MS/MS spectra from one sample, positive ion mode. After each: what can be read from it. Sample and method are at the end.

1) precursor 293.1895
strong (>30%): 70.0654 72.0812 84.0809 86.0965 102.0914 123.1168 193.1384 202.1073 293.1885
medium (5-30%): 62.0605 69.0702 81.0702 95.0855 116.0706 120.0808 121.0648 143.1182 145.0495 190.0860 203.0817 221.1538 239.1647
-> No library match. No confident formula. Small ions: 143.1182 C7H15N2O+, 123.1168 C9H15+, 116.0706 C5H10NO2+, 95.0855 C7H11+, 86.0965 C5H12N+, 84.0809 C5H10N+, 81.0702 C6H9+, 72.0812 C4H10N+, 70.0654 C4H8N+, 69.0702 C5H9+, 62.0605 C2H8NO+. Commonly read as 86.0965 (leucine or isoleucine immonium), 84.0809 (lysine or pipecolate immonium), 70.0654 (proline immonium), though other structures fit. RT = 110 s

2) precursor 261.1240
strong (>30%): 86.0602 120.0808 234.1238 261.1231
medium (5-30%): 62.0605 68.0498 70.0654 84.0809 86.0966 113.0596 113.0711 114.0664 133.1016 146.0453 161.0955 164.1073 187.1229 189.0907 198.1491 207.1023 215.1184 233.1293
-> Ion C14H17N2O3+, likely [M+H]+ of C14H16N2O3; structure open. Likely class: Carboxylic acids and derivatives. RT = 113 s.
Peak formulas, by exact mass: 261.1231: precursor; 233.1293: C13H17N2O2+ (CO lost); 215.1184: C13H15N2O+ (CH2O2 lost); 207.1023: C12H15O3+ (C2H2N2 lost); 189.0907: C12H13O2+ (C2H4N2O lost); 187.1229: C12H15N2+ (C2H2O3 lost); 164.1073: C10H14NO+ (C4H3NO2 lost); 161.0955: C11H13O+; 120.0808: C8H10N+; 113.0711: C5H9N2O+; 113.0596: C6H9O2+; 86.0966: C5H12N+; 86.0602: C4H8NO+; 84.0809: C5H10N+; 70.0654: C4H8N+; 68.0498: C4H6N+; 62.0605: C2H8NO+
Candidates for C14H16N2O3 [M+H]+, with the chance of each: cyclo(Phe-4-Hyp), O=C1C(Cc2ccccc2)N=C(O)C2CC(O)CN12 0.13; cyclo(-L-Phe-D-6-Hyp), O=C1C(Cc2ccccc2)N=C(O)C2(O)CCCN12 0.13; 3S-hydroxylcyclo(S-Pro-S-Phe), O=C1NC(Cc2ccccc2)C(=O)N2C(O)CCC12 0.05; something else 0.69

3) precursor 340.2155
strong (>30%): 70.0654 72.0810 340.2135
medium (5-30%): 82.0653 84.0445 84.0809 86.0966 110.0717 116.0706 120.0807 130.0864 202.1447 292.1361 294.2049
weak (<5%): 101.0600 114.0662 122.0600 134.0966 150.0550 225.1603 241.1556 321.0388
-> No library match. No confident formula. Small ions: 134.0966 C9H12N+, 120.0807 C8H10N+, 116.0706 C5H10NO2+, 101.0600 C5H9O2+, 86.0966 C5H12N+, 84.0809 C5H10N+, 84.0445 C4H6NO+, 82.0653 C5H8N+, 72.0810 C4H10N+, 70.0654 C4H8N+. Commonly read as 120.0807 (phenylalanine immonium), 86.0966 (leucine or isoleucine immonium), 84.0809 (lysine or pipecolate immonium), though other structures fit. RT = 120 s

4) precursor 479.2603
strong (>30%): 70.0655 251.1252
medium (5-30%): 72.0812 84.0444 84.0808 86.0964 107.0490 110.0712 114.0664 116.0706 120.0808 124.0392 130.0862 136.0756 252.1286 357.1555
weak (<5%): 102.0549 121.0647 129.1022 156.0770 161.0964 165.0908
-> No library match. No confident formula. Small ions: 120.0808 C8H10N+, 116.0706 C5H10NO2+, 86.0964 C5H12N+, 84.0808 C5H10N+, 84.0444 C4H6NO+, 72.0812 C4H10N+, 70.0655 C4H8N+. Commonly read as 86.0964 (leucine or isoleucine immonium), 84.0808 (lysine or pipecolate immonium), 70.0655 (proline immonium), though other structures fit. RT = 131 s

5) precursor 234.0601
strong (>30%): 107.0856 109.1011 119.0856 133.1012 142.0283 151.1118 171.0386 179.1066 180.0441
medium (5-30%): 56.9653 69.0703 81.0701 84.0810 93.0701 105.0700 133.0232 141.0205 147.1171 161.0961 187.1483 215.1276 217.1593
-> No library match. No confident formula. Small ions: 119.0856 C9H11+, 107.0856 C8H11+, 105.0700 C8H9+, 93.0701 C7H9+, 81.0701 C6H9+, 69.0703 C5H9+. RT = 162 s

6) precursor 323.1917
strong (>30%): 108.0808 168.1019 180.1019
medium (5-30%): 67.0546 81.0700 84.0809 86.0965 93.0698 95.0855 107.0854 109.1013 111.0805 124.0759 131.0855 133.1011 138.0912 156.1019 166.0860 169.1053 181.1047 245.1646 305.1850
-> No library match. Ranked ion formulas (unconfirmed): C12H27N4O6+ 0.08. Small ions: 109.1013 C8H13+, 108.0808 C7H10N+, 107.0854 C8H11+, 95.0855 C7H11+, 93.0698 C7H9+, 86.0965 C5H12N+, 84.0809 C5H10N+, 81.0700 C6H9+, 67.0546 C5H7+. RT = 170 s

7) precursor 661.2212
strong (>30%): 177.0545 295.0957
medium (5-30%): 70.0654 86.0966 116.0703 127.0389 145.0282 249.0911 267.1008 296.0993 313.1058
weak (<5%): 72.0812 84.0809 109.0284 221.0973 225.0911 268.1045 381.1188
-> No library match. No confident formula. Small ions: 116.0703 C5H10NO2+, 86.0966 C5H12N+, 70.0654 C4H8N+. RT = 174 s

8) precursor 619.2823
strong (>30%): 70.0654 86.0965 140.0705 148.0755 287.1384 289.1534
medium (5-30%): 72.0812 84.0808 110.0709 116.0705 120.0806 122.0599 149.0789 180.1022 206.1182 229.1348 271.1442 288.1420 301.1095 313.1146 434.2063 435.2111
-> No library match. No confident formula. Small ions: 120.0806 C8H10N+, 116.0705 C5H10NO2+, 110.0709 C5H8N3+, 86.0965 C5H12N+, 84.0808 C5H10N+, 72.0812 C4H10N+, 70.0654 C4H8N+. Commonly read as 86.0965 (leucine or isoleucine immonium), 84.0808 (lysine or pipecolate immonium), 70.0654 (proline immonium), though other structures fit. RT = 180 s

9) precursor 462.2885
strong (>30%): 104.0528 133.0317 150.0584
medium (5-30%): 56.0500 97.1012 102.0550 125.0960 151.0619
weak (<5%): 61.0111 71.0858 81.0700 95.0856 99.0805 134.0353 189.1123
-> Best ion formula, uncertain: C23H44NO6S+. RT = 180 s.
Peak formulas, by exact mass: 189.1123: C9H17O4+; 150.0584: C5H12NO2S+; 133.0317: C5H9O2S+; 125.0960: C8H13O+; 104.0528: C4H10NS+; 102.0550: C4H8NO2+; 97.1012: C7H13+; 56.0500: C3H6N+

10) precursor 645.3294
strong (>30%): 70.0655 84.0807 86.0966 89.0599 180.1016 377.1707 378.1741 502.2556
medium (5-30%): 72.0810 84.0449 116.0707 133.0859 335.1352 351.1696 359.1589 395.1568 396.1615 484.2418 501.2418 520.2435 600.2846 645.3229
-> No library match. No confident formula. Small ions: 116.0707 C5H10NO2+, 89.0599 C4H9O2+, 86.0966 C5H12N+, 84.0807 C5H10N+, 84.0449 C4H6NO+, 72.0810 C4H10N+, 70.0655 C4H8N+. Commonly read as 89.0599 (polyethylene glycol unit), 86.0966 (leucine or isoleucine immonium), 84.0807 (lysine or pipecolate immonium), though other structures fit. RT = 190 s

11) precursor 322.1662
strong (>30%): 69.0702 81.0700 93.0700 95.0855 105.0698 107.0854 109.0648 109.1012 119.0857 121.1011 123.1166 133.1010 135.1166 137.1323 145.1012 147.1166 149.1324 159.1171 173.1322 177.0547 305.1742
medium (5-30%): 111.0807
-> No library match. Ranked ion formulas (unconfirmed): C17H24NO5+ 0.24. Small ions: 173.1322 C13H17+, 159.1171 C12H15+, 149.1324 C11H17+, 147.1166 C11H15+, 145.1012 C11H13+, 137.1323 C10H17+, 135.1166 C10H15+, 123.1166 C9H15+, 119.0857 C9H11+, 109.1012 C8H13+, 107.0854 C8H11+, 105.0698 C8H9+, 95.0855 C7H11+, 93.0700 C7H9+, 81.0700 C6H9+, 69.0702 C5H9+. RT = 205 s

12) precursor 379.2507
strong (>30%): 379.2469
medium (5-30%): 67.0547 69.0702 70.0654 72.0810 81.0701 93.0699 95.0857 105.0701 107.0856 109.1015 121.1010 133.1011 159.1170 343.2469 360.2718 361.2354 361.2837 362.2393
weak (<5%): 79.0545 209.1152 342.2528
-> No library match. No confident formula. Small ions: 159.1170 C12H15+, 109.1015 C8H13+, 107.0856 C8H11+, 105.0701 C8H9+, 95.0857 C7H11+, 93.0699 C7H9+, 81.0701 C6H9+, 79.0545 C6H7+, 72.0810 C4H10N+, 70.0654 C4H8N+, 69.0702 C5H9+, 67.0547 C5H7+. Commonly read as 70.0654 (proline immonium), though other structures fit. RT = 218 s

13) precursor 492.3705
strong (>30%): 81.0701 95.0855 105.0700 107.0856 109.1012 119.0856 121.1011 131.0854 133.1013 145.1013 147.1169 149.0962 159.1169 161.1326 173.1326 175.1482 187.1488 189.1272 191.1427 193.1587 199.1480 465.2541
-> Best ion formula, uncertain: C29H50NO5+. A better scan would help confirm this. RT = 231 s.
Peak formulas, by exact mass: 199.1480: C15H19+; 193.1587: C13H21O+; 191.1427: C13H19O+; 189.1272: C13H17O+; 187.1488: C14H19+; 175.1482: C13H19+; 173.1326: C13H17+; 161.1326: C12H17+; 159.1169: C12H15+; 149.0962: C10H13O+; 147.1169: C11H15+; 145.1013: C11H13+; 131.0854: C10H11+; 119.0856: C9H11+; 109.1012: C8H13+; 107.0856: C8H11+; 105.0700: C8H9+; 95.0855: C7H11+; 81.0701: C6H9+

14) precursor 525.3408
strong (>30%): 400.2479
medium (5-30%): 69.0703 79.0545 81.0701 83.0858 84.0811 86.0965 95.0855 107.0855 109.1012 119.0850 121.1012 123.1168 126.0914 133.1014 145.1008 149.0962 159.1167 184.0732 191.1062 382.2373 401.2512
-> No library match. Ranked ion formulas (unconfirmed): C29H49O8+ 0.55. The first would be C29H48O8 as [M+H]+. Assuming C29H49O8+: fragment formulas: 191.1062 C12H15O2+, 159.1167 C12H15+, 149.0962 C10H13O+, 145.1008 C11H13+, 123.1168 C9H15+, 119.0850 C9H11+, 109.1012 C8H13+, 107.0855 C8H11+, 95.0855 C7H11+, 83.0858 C6H11+, 81.0701 C6H9+, 79.0545 C6H7+, 69.0703 C5H9+. RT = 252 s

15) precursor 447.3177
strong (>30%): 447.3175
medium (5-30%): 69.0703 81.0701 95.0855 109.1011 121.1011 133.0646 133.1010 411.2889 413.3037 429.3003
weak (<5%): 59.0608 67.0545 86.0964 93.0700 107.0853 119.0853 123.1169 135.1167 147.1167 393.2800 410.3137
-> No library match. No confident formula. Small ions: 147.1167 C11H15+, 135.1167 C10H15+, 123.1169 C9H15+, 119.0853 C9H11+, 109.1011 C8H13+, 107.0853 C8H11+, 95.0855 C7H11+, 93.0700 C7H9+, 86.0964 C5H12N+, 81.0701 C6H9+, 69.0703 C5H9+, 67.0545 C5H7+, 59.0608 C2H7N2+. Commonly read as 86.0964 (leucine or isoleucine immonium), though other structures fit. RT = 273 s

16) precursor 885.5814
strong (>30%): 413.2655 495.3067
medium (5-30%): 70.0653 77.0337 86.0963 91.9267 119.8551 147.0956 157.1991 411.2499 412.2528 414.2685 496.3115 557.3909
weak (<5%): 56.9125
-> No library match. No confident formula. Small ions: 86.0963 C5H12N+, 70.0653 C4H8N+. RT = 274 s

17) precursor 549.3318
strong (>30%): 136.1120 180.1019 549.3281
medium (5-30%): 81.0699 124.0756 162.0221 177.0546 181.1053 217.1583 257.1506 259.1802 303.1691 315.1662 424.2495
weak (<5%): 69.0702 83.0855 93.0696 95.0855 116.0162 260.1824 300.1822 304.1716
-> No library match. No confident formula. Small ions: 136.1120 C9H14N+, 95.0855 C7H11+, 83.0855 C6H11+, 81.0699 C6H9+. RT = 293 s

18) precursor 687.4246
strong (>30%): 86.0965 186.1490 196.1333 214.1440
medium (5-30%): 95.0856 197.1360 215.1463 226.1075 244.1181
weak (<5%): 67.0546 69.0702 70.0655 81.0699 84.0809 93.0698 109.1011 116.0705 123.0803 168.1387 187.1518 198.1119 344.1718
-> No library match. No confident formula. Small ions: 95.0856 C7H11+, 86.0965 C5H12N+. Commonly read as 86.0965 (leucine or isoleucine immonium), though other structures fit. RT = 308 s

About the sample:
Organism: Mus musculus
Acquired on: Q Exactive
Preparation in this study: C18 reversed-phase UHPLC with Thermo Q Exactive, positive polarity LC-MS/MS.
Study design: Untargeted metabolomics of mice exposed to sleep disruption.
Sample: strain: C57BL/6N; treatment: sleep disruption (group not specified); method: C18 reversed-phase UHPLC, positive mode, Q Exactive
Dataset: ONR MouseStudy
